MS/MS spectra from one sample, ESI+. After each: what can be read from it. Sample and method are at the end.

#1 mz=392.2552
57.070 4 C4H9+
69.070 2
70.066 5 C4H8N+
71.086 6 C5H11+
84.081 2
86.097 100 C5H12N+
87.100 5
120.081 16
149.024 39 C8H5O3+
150.027 5
166.086 4 C9H12NO2+
167.034 4 C8H7O4+
199.181 41 C11H23N2O+ (loss of C10H11NO3)
200.184 5
227.176 16 C12H23N2O2+ (loss of C9H11NO2)
228.179 2
233.165 7 C14H21N2O+ (loss of C7H13NO3)
261.160 3
279.170 7 C15H23N2O3+ (loss of C6H11NO)
357.099 2
Assignment: Tentatively Leu-Leu-Phe, CC(C)CC(N)C(=O)NC(CC(C)C)C(=O)NC(Cc1ccccc1)C(=O)O or a related isomer (C21H33N3O4, [M+H]+). Class: Polypeptides. Estimated probability 0.52. RT 2.8 min.
Chance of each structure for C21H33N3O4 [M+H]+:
  Leu-Leu-Phe, CC(C)CC(N)C(=O)NC(CC(C)C)C(=O)NC(Cc1ccccc1)C(=O)O: 0.23
  Leu-Ile-Phe, CCC(C)C(NC(=O)C(N)CC(C)C)C(=O)NC(Cc1ccccc1)C(=O)O: 0.10
  Ile-Leu-Phe, CCC(C)C(N)C(=O)NC(CC(C)C)C(=O)NC(Cc1ccccc1)C(=O)O: 0.06
  Ile-Ile-Phe, CCC(C)C(N)C(=O)NC(C(=O)NC(Cc1ccccc1)C(=O)O)C(C)CC: 0.06
  something else: 0.55

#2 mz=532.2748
70.066 57 C4H8N+
72.081 52 C4H10N+
74.060 4 C3H8NO+
84.045 7 C4H6NO+
84.081 14 C5H10N+
86.097 100 C5H12N+
87.100 7
102.055 4 C4H8NO2+
104.053 6
110.072 19 C5H8N3+
116.071 9 C5H10NO2+
120.081 28
129.102 5
130.065 7 C9H8N+
130.087 5 C6H12NO2+
132.081 7 C9H10N+
132.102 7 C6H14NO2+
136.076 8 C8H10NO+
140.069 7
143.118 12 C7H15N2O+
144.081 7 C10H10N+
156.077 9 C6H10N3O2+
159.092 65 C10H11N2+
160.096 8
170.060 4 C11H8NO+
171.113 5 C8H15N2O2+
185.165 10 C10H21N2O+
187.087 5 C11H11N2O+
201.123 5 C9H17N2O3+
215.139 14 C10H19N2O3+
229.155 9 C11H21N2O3+
301.155 11 C17H21N2O3+
302.155 4
318.182 9 C17H24N3O3+
450.295 5
532.273 6 precursor
Assignment: Likely formula C26H37N5O7 ([M+H]+, ion C26H38N5O7+). Class: Polypeptides. Estimated probability 0.84. RT 2.8 min.
Chance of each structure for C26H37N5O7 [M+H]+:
  CCC(C)C(NC(=O)C(Cc1c[nH]c2ccccc12)NC(=O)C(CC(=O)O)NC(=O)C(N)C(C)C)C(=O)O (in silico): 0.08
  CC(C)CC(NC(=O)C(Cc1c[nH]c2ccccc12)NC(=O)C(CC(=O)O)NC(=O)C(N)C(C)C)C(=O)O (in silico): 0.04
  something else: 0.88

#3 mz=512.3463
70.066 94 C4H8N+
71.069 2
72.081 17 C4H10N+
74.060 2
84.045 4 C4H6NO+
84.081 13 C5H10N+
86.097 100 C5H12N+
87.100 5
104.053 4
107.049 10 C7H7O+
110.072 7 C5H8N3+
116.070 13 C5H10NO2+
120.081 32
127.087 10 C6H11N2O+
129.102 5
130.065 4
130.086 4 C6H12NO2+
132.102 7 C6H14NO2+
136.040 6 C7H6NO2+
136.076 10 C8H10NO+
143.118 4 C7H15N2O+
155.082 13 C7H11N2O2+
157.134 19 C8H17N2O+
159.092 5 C10H11N2+
166.086 5 C9H12NO2+
183.150 6 C10H19N2O+
185.129 20 C9H17N2O2+
187.144 4
211.144 2
215.139 100 C10H19N2O3+
216.143 12
221.128 7 C12H17N2O2+
229.155 10 C11H21N2O3+
233.165 2
268.165 7 C13H22N3O3+
328.223 4 C16H30N3O4+ (loss of C9H16N2O2)
Assignment: Tentative composition C25H46N5O6+. Estimated probability 0.59. RT 2.9 min.

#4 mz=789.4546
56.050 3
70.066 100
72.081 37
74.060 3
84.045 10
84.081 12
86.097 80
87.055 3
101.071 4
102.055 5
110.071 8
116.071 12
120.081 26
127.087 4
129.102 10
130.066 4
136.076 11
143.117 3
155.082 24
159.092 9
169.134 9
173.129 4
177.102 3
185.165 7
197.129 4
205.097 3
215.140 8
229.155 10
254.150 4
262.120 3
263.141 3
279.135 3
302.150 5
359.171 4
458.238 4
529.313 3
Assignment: Low-mass fragments fit 159.092 C10H11N2+, 116.071 C5H10NO2+, 86.097 C5H12N+, 84.081 C5H10N+, 84.045 C4H6NO+, 72.081 C4H10N+, 70.066 C4H8N+. RT 2.9 min.

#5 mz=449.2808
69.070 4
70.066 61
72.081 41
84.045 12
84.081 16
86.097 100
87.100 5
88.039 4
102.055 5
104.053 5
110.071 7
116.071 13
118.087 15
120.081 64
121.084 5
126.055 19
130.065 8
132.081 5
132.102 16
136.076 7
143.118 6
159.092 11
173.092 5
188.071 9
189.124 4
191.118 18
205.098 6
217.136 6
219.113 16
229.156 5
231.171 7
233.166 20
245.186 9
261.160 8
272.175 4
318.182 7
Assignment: Tentative formulas, best first: C28H37N2O3+ (97% of fragment height). Low-mass fragments fit 132.081 C9H10N+, 130.065 C9H8N+, 118.087 C5H12NO2+, 116.071 C5H10NO2+, 102.055 C4H8NO2+, 86.097 C5H12N+, 84.081 C5H10N+, 84.045 C4H6NO+, 72.081 C4H10N+, 70.066 C4H8N+. RT 2.9 min.

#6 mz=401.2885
55.055 1
56.050 1
69.070 1
70.066 20 C4H8N+
71.069 1
72.081 11 C4H10N+
74.060 1
84.044 2 C4H6NO+
84.081 8 C5H10N+
86.097 26 C5H12N+
87.100 1
104.053 1
110.071 2 C5H8N3+
116.063 1
116.070 5 C5H10NO2+
118.086 1
120.081 7
129.102 1
130.050 1
130.065 2 C9H8N+
130.086 1
132.102 4 C6H14NO2+
136.076 1
140.070 1
144.080 1
146.118 2 C7H16NO2+
151.039 1
156.102 1
159.092 1
163.076 1
166.086 1
171.114 1
199.180 1
229.155 3 C11H21N2O3+ (loss of C7H16N4O)
231.134 1
401.288 100 precursor
Assignment: Tentatively isoleucylleucylarginine, CCC(C)C(N)C(=O)NC(CC(C)C)C(=O)NC(CCCN=C(N)N)C(=O)O or a related isomer (C18H36N6O4, [M+H]+). A better scan would help confirm this. Estimated probability 0.53. RT 2.9 min.

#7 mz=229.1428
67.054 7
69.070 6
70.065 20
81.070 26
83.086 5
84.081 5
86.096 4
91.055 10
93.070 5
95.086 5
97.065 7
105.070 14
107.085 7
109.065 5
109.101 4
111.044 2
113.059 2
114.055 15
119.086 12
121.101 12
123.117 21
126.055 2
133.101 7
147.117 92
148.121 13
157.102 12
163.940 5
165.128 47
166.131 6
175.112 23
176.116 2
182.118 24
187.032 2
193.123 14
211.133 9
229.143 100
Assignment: Neutral losses: 3 H2O to 175.112, CH2O2 + H2O to 165.128. Low-mass fragments fit 123.117 C9H15+, 121.101 C9H13+, 107.085 C8H11+, 95.086 C7H11+, 93.070 C7H9+, 84.081 C5H10N+, 83.086 C6H11+, 81.070 C6H9+, 70.065 C4H8N+, 69.070 C5H9+, 67.054 C5H7+. RT 2.9 min.

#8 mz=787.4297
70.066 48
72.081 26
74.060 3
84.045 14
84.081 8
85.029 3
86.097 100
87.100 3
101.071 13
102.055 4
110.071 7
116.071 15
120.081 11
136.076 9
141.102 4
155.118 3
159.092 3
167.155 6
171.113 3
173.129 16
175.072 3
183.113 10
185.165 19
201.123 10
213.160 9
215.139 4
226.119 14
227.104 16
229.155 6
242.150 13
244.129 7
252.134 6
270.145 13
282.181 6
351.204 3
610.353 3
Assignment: Low-mass fragments fit 167.155 C10H19N2+, 116.071 C5H10NO2+, 101.071 C4H9N2O+, 86.097 C5H12N+, 84.081 C5H10N+, 84.045 C4H6NO+, 72.081 C4H10N+, 70.066 C4H8N+. RT 2.9 min.

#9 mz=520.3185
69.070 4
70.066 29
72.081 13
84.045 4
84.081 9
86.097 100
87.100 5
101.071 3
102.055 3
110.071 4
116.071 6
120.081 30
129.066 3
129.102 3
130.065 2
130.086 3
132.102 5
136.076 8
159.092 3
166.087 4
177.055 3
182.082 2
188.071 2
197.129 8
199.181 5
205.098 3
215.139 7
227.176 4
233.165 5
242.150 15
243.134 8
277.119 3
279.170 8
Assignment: Low-mass fragments fit 116.071 C5H10NO2+, 86.097 C5H12N+, 84.081 C5H10N+, 72.081 C4H10N+, 70.066 C4H8N+. RT 2.9 min.

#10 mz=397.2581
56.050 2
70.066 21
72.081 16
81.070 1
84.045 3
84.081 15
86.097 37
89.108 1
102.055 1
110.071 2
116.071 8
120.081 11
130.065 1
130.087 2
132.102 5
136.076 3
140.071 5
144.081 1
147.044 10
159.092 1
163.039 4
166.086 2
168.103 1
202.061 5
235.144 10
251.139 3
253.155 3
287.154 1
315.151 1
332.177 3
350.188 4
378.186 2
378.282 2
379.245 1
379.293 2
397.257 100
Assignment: Low-mass fragments fit 116.071 C5H10NO2+, 86.097 C5H12N+, 84.081 C5H10N+, 84.045 C4H6NO+, 72.081 C4H10N+, 70.066 C4H8N+. RT 2.9 min.

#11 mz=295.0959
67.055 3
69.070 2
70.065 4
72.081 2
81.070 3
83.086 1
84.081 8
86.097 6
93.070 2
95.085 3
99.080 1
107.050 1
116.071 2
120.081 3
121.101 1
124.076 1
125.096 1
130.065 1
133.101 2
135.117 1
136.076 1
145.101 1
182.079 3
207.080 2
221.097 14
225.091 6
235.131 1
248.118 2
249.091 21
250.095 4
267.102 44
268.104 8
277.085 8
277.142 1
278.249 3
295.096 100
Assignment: Tentative formulas, best first: C10H19N2O6S+ (84% of fragment height); C13H16ClN4O2+ (84% of fragment height). The first would be C10H18N2O6S as [M+H]+. Under C10H19N2O6S+: fragments: 277.085 C10H17N2O5S+, 267.102 C9H19N2O5S+, 249.091 C9H17N2O4S+, 225.091 C7H17N2O4S+, 221.097 C8H17N2O3S+, 95.085 C7H11+, 93.070 C7H9+, 86.097 C5H12N+, 84.081 C5H10N+, 81.070 C6H9+, 70.065 C4H8N+, 69.070 C5H9+, 67.055 C5H7+. Neutral losses: H2O to 277.085, CO to 267.102, CH2O2 to 249.091, C2H2O3 to 221.097. RT 2.9 min.

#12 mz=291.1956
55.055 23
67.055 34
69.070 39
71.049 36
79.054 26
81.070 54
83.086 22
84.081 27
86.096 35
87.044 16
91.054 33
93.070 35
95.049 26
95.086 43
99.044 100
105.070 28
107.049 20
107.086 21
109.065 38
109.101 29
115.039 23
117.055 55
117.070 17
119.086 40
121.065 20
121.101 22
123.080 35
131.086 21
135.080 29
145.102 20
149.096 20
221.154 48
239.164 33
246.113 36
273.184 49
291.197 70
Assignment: Neutral losses: H2O to 273.184. Low-mass fragments fit 145.102 C11H13+, 131.086 C10H11+, 121.101 C9H13+, 119.086 C9H11+, 117.070 C9H9+, 117.055 C5H9O3+, 115.039 C5H7O3+, 109.101 C8H13+, 107.086 C8H11+, 105.070 C8H9+, 95.086 C7H11+, 93.070 C7H9+, 91.054 C7H7+, 87.044 C4H7O2+, 86.096 C5H12N+, 84.081 C5H10N+, 83.086 C6H11+, 81.070 C6H9+, 79.054 C6H7+, 69.070 C5H9+, 67.055 C5H7+, 55.055 C4H7+. RT 2.9 min.

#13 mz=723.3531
55.055 3
69.070 3
70.066 77 C4H8N+
72.081 35 C4H10N+
74.060 5 C3H8NO+
84.044 15 C4H6NO+
84.081 16 C5H10N+
86.097 100 C5H12N+
87.055 3
87.100 3
101.071 5 C4H9N2O+
102.055 4 C4H8NO2+
110.071 13 C5H8N3+
116.071 15 C5H10NO2+
120.081 28
129.103 3
130.065 4 C9H8N+
132.102 3
136.076 13 C8H10NO+
143.118 3
156.077 2
159.092 15 C10H11N2+
166.087 4 C9H12NO2+
169.134 3
173.129 3
183.150 3
187.144 2
201.124 4 C9H17N2O3+
215.139 8 C10H19N2O3+
229.155 8 C11H21N2O3+
235.107 3
244.129 2
263.140 3
282.760 2
348.189 3
582.051 3
Assignment: Tentative composition C33H51N6O12+. Estimated probability 0.68. RT 2.9 min.

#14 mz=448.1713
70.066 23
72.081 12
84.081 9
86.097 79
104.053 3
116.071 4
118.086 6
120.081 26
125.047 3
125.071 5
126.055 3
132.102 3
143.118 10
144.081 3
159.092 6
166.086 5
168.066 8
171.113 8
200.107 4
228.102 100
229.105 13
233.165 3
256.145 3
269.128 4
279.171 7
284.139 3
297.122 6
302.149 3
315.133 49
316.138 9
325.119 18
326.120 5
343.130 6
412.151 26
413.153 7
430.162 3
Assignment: Tentative formulas, best first: C21H26N3O8+ (97% of fragment height). The first would be C21H25N3O8 as [M+H]+. Under C21H26N3O8+: fragments: 412.151 C21H22N3O6+, 343.130 C18H19N2O5+, 325.119 C18H17N2O4+, 315.133 C17H19N2O4+, 297.122 C17H17N2O3+, 279.171 C15H23N2O3+, 269.128 C16H17N2O2+, 228.102 C14H14NO2+, 200.107 C13H14NO+, 171.113 C8H15N2O2+, 168.066 C8H10NO3+, 166.086 C9H12NO2+, 159.092 C10H11N2+, 143.118 C7H15N2O+, 125.071 C6H9N2O+, 118.086 C5H12NO2+, 116.071 C5H10NO2+, 86.097 C5H12N+, 84.081 C5H10N+, 72.081 C4H10N+, 70.066 C4H8N+. Neutral losses: 2 H2O to 412.151. RT 2.9 min.

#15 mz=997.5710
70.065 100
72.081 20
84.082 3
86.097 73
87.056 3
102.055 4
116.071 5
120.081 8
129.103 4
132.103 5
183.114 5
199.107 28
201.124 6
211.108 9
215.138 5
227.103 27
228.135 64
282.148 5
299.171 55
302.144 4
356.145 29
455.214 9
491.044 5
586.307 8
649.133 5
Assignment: Low-mass fragments fit 132.103 C6H14NO2+, 116.071 C5H10NO2+, 86.097 C5H12N+, 72.081 C4H10N+, 70.065 C4H8N+. RT 2.9 min.

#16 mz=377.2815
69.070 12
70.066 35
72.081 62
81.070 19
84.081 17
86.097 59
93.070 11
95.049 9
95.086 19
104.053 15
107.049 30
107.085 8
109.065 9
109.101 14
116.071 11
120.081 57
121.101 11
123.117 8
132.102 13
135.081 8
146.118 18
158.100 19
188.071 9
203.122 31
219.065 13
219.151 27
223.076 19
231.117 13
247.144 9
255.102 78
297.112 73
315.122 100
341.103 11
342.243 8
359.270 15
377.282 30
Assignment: Neutral losses: H2O to 359.270. Low-mass fragments fit 123.117 C9H15+, 121.101 C9H13+, 116.071 C5H10NO2+, 109.101 C8H13+, 107.085 C8H11+, 95.086 C7H11+, 93.070 C7H9+, 86.097 C5H12N+, 84.081 C5H10N+, 81.070 C6H9+, 72.081 C4H10N+, 70.066 C4H8N+, 69.070 C5H9+. RT 2.9 min.

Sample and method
Organism: Mus musculus
Acquired on: QExactive
Study design: Male DBA/2J mice were treated chronically with paroxetine, an SSRI antidepressant, or vehicle for two weeks. Fecal pellets were collected after 1 and 2 weeks to test how the drug changes the fecal metabolome, especially bile acids.
Preparation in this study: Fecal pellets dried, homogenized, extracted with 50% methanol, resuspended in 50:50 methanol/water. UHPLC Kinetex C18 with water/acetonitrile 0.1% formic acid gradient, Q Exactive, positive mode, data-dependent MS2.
Run details: material: feces; time: 1 week; strain: DBA/2J
Study: Mouse Paroxetine administration
